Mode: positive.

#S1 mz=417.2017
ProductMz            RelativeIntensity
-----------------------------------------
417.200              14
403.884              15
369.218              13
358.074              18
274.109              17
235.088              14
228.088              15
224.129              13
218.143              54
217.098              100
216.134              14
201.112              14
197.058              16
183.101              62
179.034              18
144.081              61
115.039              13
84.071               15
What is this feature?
Ranked ion formulas (unconfirmed): C22H29N2O6+, score 0.10. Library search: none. Eluted at 2.0 min.

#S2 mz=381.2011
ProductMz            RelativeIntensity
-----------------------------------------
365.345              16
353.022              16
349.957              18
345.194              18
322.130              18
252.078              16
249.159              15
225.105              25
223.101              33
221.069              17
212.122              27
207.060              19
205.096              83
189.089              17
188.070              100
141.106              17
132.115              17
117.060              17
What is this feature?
Losses from the precursor: C3H9N to 322.130, C5H8O4 to 249.159. Formula: undetermined. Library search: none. Eluted at 1.1 min.

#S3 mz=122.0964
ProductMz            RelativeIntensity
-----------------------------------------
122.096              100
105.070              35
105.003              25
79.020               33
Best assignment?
Ion formula C8H12N+; adduct and structure open. Eluted at 1.9 min.

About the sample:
Sample origin: Homo sapiens
Instrument: maXis
Clinical group: healthy
Time: Week 9
Material: skin swab, upper back
Method: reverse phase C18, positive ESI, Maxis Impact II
Study: Lululemon clothes study
